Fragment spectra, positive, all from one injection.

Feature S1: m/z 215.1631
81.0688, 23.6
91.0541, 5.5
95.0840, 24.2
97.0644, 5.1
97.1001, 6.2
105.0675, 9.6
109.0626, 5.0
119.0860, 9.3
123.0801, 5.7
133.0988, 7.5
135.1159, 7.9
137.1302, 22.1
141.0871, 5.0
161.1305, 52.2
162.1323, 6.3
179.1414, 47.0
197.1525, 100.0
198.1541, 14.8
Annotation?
Composition C12H23O3+; not identified further. This scan alone may not settle the call. Retention time: 5.2 min.

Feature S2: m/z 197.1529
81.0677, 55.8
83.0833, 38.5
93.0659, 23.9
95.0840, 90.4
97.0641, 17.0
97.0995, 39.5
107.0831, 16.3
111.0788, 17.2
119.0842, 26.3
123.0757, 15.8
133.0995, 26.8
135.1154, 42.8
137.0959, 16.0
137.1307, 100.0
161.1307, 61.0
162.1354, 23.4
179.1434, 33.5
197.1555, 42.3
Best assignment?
Composition C12H21O2+; not identified further. This scan alone may not settle the call. Some main peaks are unassigned, so the spectrum may be mixed. Retention time: 5.2 min.

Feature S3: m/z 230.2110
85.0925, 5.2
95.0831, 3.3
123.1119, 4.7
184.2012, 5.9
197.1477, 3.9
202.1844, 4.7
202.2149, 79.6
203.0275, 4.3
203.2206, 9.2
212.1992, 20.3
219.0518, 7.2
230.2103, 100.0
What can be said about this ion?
Likely formula C13H27NO2 ([M+H]+, ion C13H28NO2+). This scan alone may not settle the call. (p = 0.87). Retention time: 5.2 min.
Annotated peaks: m/z 230.2103 precursor; m/z 212.1992 C13H26NO+ (loss of H2O); m/z 202.2149 C12H28NO+ (loss of CO)

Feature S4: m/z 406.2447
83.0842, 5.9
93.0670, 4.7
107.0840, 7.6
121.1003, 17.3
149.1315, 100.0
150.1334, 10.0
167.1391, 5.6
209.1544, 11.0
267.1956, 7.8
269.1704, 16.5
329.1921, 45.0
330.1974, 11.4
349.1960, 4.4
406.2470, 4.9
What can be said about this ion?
Ion formula probably C19H36NO8+. This scan alone may not settle the call. (p = 0.83). Retention time: 5.2 min.
Annotated peaks: m/z 406.2470 precursor; m/z 267.1956 C16H27O3+; m/z 209.1544 C13H21O2+; m/z 149.1315 C11H17+; m/z 121.1003 C9H13+

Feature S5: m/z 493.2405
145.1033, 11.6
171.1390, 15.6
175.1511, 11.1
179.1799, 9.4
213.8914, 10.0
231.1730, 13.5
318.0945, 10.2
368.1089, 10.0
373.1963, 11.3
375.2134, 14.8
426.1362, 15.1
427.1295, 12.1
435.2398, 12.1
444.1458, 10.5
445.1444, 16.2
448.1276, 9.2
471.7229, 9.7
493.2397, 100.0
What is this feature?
Ion formula probably C24H38NaO9+. This scan alone may not settle the call. Retention time: 5.2 min.

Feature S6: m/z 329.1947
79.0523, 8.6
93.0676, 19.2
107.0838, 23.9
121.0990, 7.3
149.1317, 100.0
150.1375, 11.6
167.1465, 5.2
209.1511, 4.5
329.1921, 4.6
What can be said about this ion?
Composition C17H29O6+; not identified further. This scan alone may not settle the call. (p = 0.91). Retention time: 5.2 min.
Annotated peaks: m/z 329.1921 precursor; m/z 149.1317 C11H17+

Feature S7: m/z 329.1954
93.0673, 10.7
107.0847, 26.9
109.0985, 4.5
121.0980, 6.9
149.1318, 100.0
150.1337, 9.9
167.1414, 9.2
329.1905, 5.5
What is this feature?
Composition C17H29O6+; not identified further. This scan alone may not settle the call. (p = 0.91). Retention time: 5.2 min.
Annotated peaks: m/z 149.1318 C11H17+; m/z 107.0847 C8H11+

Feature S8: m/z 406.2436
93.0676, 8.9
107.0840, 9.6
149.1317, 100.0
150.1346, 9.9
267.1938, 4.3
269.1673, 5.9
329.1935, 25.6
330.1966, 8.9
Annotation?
Ion formula probably C19H36NO8+. This scan alone may not settle the call. (p = 0.83). Retention time: 5.2 min.
Annotated peaks: m/z 329.1935 C17H29O6+ (loss of C2H7NO2); m/z 267.1938 C16H27O3+; m/z 149.1317 C11H17+

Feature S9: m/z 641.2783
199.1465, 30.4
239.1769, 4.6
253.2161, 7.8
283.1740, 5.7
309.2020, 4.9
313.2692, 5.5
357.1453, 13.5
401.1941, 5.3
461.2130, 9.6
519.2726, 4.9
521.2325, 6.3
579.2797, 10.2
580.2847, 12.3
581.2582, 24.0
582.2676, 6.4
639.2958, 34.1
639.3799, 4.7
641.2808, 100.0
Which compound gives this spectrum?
Ion formula probably C29H46NaO14+. This scan alone may not settle the call. (p = 0.70). Retention time: 5.3 min.
Annotated peaks: m/z 641.2808 precursor; m/z 582.2676 C29H42O12+•; m/z 580.2847 C28H45NaO11+•; m/z 579.2797 C28H44NaO11+ (loss of CH2O3); m/z 521.2325 C25H38NaO10+; m/z 461.2130 C23H34NaO8+; m/z 401.1941 C21H30NaO6+; m/z 309.2020 C16H30NaO4+; m/z 283.1740 C12H27O7+; m/z 253.2161 C16H29O2+

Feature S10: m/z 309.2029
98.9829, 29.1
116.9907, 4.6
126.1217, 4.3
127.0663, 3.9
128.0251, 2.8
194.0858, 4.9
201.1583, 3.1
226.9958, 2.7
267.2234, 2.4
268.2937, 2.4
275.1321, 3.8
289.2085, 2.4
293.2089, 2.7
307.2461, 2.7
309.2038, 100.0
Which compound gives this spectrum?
Ion formula probably C16H30NaO4+. This scan alone may not settle the call. (p = 0.84). Retention time: 5.3 min.
Possible structures for C16H30O4 [M+Na]+ (probability): 6-acetyloxytetradecanoic acid, CCCCCCCCC(CCCCC(=O)O)OC(C)=O: 8%; octanoyl octaneperoxoate, CCCCCCCC(=O)OOC(=O)CCCCCCC: 4%; other: 88%

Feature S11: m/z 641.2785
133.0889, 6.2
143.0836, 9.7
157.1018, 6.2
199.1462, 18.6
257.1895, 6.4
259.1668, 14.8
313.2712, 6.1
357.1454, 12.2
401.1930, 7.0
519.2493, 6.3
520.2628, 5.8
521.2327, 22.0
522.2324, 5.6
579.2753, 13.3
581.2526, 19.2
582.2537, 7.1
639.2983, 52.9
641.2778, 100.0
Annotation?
Ion formula probably C29H46NaO14+. This scan alone may not settle the call. (p = 0.70). Retention time: 5.3 min.
Annotated peaks: m/z 641.2778 precursor; m/z 581.2526 C27H42NaO12+ (loss of C2H4O2); m/z 579.2753 C28H44NaO11+ (loss of CH2O3); m/z 522.2324 C23H38O13+•; m/z 521.2327 C25H38NaO10+; m/z 401.1930 C21H30NaO6+; m/z 313.2712 C19H37O3+; m/z 259.1668 C15H24NaO2+; m/z 257.1895 C18H25O+; m/z 157.1018 C12H13+

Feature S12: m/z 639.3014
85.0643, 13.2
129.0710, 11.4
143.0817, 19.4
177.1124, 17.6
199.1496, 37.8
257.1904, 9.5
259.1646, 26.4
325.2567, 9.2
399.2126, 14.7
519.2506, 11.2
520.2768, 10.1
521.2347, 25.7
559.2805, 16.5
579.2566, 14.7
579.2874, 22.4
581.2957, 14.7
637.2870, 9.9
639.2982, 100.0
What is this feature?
Ion formula probably C30H48NaO13+. This scan alone may not settle the call. Retention time: 5.3 min.

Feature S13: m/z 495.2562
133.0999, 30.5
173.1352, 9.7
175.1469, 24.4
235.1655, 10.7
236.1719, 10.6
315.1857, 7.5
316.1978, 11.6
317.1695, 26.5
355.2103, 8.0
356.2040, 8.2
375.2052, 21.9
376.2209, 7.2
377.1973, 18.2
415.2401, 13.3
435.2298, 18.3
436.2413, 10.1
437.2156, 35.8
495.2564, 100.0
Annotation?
Ion formula probably C24H40NaO9+. This scan alone may not settle the call. Retention time: 5.3 min.

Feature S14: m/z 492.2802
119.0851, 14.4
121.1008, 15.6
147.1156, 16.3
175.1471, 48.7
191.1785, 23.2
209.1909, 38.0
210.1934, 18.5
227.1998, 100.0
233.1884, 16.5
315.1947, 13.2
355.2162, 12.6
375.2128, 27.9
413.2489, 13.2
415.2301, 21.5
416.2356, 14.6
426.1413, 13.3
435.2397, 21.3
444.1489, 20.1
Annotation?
Likely formula C23H38O10 ([M+NH4]+, ion C23H42NO10+). This scan alone may not settle the call. (p = 0.87). Retention time: 5.3 min.
Annotated peaks: m/z 415.2301 C21H35O8+ (loss of C2H7NO2); m/z 315.1947 C20H27O3+; m/z 233.1884 C16H25O+; m/z 227.1998 C14H27O2+; m/z 191.1785 C14H23+; m/z 175.1471 C13H19+; m/z 147.1156 C11H15+; m/z 121.1008 C9H13+; m/z 119.0851 C9H11+

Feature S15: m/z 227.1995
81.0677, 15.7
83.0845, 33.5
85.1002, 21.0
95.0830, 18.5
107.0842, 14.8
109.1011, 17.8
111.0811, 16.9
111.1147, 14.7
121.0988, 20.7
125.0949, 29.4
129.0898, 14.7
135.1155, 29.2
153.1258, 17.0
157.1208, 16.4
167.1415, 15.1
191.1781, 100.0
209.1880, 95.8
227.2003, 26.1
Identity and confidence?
Composition C14H27O2+; not identified further. This scan alone may not settle the call. Retention time: 5.3 min.

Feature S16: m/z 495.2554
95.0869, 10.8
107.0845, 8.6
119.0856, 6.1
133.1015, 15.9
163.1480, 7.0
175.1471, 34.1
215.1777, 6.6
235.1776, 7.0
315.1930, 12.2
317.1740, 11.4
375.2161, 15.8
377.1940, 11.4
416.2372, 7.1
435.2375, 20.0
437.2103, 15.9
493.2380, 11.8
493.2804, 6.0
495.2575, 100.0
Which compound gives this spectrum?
Ion formula probably C24H40NaO9+. This scan alone may not settle the call. (p = 0.80). Retention time: 5.3 min.
Annotated peaks: m/z 495.2575 precursor; m/z 435.2375 C24H35O7+ (loss of H5NaO2); m/z 375.2161 C22H31O5+; m/z 315.1930 C18H28NaO3+; m/z 175.1471 C13H19+; m/z 163.1480 C12H19+; m/z 133.1015 C10H13+; m/z 119.0856 C9H11+; m/z 107.0845 C8H11+

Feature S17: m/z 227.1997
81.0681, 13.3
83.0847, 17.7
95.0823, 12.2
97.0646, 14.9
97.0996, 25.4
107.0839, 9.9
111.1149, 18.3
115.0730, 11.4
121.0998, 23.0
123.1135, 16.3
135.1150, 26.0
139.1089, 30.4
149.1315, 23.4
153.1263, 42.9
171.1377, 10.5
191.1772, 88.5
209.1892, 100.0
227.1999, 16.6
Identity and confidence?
Composition C14H27O2+; not identified further. This scan alone may not settle the call. Retention time: 5.3 min.

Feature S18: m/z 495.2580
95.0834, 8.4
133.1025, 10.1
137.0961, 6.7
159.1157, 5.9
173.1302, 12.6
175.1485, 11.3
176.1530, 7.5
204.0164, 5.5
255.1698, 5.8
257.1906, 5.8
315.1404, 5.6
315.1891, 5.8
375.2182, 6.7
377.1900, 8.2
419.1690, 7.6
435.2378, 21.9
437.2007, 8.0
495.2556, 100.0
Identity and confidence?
Losses from the precursor: C2H4O2 to 435.2378. Small ions: 159.1157 C12H15+, 137.0961 C9H13O+. Retention time: 5.4 min.

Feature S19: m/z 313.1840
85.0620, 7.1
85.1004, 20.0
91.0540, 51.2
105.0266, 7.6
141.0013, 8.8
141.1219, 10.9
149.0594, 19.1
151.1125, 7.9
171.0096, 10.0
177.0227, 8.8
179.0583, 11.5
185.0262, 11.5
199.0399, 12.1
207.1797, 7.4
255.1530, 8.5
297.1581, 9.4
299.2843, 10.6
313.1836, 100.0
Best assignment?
Ion formula probably C17H29O3S+. This scan alone may not settle the call. Retention time: 5.4 min.

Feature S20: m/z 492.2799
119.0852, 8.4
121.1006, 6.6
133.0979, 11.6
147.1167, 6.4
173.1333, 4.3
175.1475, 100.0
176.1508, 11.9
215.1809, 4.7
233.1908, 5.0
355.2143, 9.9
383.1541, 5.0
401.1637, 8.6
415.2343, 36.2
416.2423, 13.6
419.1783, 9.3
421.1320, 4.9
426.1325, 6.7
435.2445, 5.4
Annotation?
Likely formula C23H38O10 ([M+NH4]+, ion C23H42NO10+). (p = 0.82). Retention time: 5.4 min.
Annotated peaks: m/z 416.2423 C21H36O8+•; m/z 415.2343 C21H35O8+ (loss of C2H7NO2); m/z 233.1908 C16H25O+; m/z 175.1475 C13H19+; m/z 147.1167 C11H15+; m/z 121.1006 C9H13+; m/z 119.0852 C9H11+
Possible structures for C23H38O10 [M+NH4]+ (probability): (4,6,7,9-tetraacetyloxy-5-propyldecan-2-yl) acetate, CCCC(C(CC(C)OC(C)=O)OC(C)=O)C(OC(C)=O)C(CC(C)OC(C)=O)OC(C)=O: 9%; CCCC(CC(CC(CC(CC(C)OC(C)=O)OC(C)=O)OC(C)=O)OC(C)=O)OC(C)=O (in silico): 5%; other: 86%

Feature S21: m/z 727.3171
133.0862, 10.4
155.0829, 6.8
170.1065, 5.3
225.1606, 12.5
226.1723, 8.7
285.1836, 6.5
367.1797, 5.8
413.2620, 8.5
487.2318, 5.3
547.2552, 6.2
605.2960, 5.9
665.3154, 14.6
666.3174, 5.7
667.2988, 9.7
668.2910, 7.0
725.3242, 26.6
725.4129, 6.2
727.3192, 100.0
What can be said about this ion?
Losses from the precursor: C6H12O6 to 547.2552. Small ions: 133.0862 C6H13O3+. Often a marker: 133.0862 (polyethylene glycol unit); isomers are possible. Retention time: 5.4 min.

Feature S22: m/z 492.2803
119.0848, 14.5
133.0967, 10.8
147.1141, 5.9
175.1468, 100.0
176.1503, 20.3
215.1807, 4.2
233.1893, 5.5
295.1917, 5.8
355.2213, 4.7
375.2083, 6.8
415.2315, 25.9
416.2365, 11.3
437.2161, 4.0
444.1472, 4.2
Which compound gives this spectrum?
Likely formula C23H38O10 ([M+NH4]+, ion C23H42NO10+). This scan alone may not settle the call. (p = 0.87). Retention time: 5.4 min.
Annotated peaks: m/z 415.2315 C21H35O8+ (loss of C2H7NO2); m/z 233.1893 C16H25O+; m/z 175.1468 C13H19+; m/z 119.0848 C9H11+

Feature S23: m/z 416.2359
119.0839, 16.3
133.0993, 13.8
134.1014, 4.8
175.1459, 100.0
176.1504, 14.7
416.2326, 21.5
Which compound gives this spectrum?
Ion formula probably C23H34N3O2S+. This scan alone may not settle the call. Some main peaks are unassigned, so the spectrum may be mixed. Retention time: 5.4 min.

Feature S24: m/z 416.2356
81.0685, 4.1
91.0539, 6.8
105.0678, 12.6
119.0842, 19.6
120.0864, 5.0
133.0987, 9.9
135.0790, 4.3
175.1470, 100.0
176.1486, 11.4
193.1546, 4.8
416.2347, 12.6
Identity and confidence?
Ion formula probably C23H34N3O2S+. This scan alone may not settle the call. (p = 0.81). Retention time: 5.4 min.
Annotated peaks: m/z 416.2347 precursor; m/z 175.1470 C13H19+; m/z 91.0539 C7H7+
Possible structures for C23H33N3O2S [M+H]+ (probability): Cc1cc(C(C)(C)C)cc(C)c1CN1CCN(c2ccc(S(N)(=O)=O)cc2)CC1: 10%; other: 90%

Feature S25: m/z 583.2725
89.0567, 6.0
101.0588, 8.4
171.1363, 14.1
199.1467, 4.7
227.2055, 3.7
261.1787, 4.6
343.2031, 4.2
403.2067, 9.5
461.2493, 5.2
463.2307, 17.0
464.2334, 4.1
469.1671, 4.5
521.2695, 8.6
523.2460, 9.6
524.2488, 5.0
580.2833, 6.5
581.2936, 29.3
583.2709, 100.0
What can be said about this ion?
Ion formula probably C27H44NaO12+. This scan alone may not settle the call. Retention time: 5.4 min.

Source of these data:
Organism or sample type: Homo sapiens
Instrument: maXis impact HD
Study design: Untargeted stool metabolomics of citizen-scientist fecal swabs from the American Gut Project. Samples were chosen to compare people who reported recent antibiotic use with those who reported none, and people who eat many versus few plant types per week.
Extract: 90% ethanol-water
Method: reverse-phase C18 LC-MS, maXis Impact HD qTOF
Material: stool (fecal swab)
Title: American Gut Phase 1 - Metabolomics
Accession: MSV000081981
